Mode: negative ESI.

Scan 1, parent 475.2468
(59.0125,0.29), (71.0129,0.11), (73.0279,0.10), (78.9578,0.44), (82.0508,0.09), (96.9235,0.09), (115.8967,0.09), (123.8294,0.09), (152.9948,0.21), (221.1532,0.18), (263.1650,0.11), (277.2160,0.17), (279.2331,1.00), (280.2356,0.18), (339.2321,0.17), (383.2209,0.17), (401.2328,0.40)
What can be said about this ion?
A weak lead: PA 20:2, C23H41O8P, [M-H]-. Energy setting: 27.5.

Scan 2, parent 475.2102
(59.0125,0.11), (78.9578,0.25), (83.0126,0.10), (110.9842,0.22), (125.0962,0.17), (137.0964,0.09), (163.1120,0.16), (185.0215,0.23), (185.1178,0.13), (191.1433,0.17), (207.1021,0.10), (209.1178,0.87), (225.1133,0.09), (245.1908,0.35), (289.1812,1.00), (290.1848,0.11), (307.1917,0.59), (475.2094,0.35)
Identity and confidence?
Likely formula C22H37O9P ([M-H]-, ion C22H36O9P-). Energy setting: 27.5.
Assigned peaks: 137.0964: C9H13O-; 163.1120: C11H15O-; 185.0215: C4H10O6P-; 185.1178: C10H17O3-; 191.1433: C13H19O-; 207.1021: C12H15O3-; 209.1178: C12H17O3-; 225.1133: C12H17O4-; 245.1908: C17H25O-; 289.1812: C18H25O3-; 307.1917: C18H27O4-; 475.2094: C22H36O9P- precursor

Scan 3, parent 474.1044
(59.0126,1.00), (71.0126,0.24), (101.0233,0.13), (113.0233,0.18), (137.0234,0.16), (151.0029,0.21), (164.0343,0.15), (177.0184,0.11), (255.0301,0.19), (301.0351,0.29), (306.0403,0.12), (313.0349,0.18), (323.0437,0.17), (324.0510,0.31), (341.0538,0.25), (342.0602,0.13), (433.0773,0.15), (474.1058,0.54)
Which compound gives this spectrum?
Likely formula C22H21NO11 ([M-H]-, ion C22H20NO11-). Energy setting: 27.5.
Assigned peaks: 301.0351: C15H9O7-; 313.0349: C16H9O7-; 323.0437: C17H9NO6-•; 324.0510: C17H10NO6-; 341.0538: C17H11NO7-•; 342.0602: C14H14O10-•; 433.0773: C20H17O11- (C2H3N lost); 474.1058: C22H20NO11- precursor

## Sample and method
Study organism: Albizia julibrissin
Mass spectrometer: Q Exactive
Title: Reference metabolome of Albizia julibrissin, several tissues, redundant spectra removed
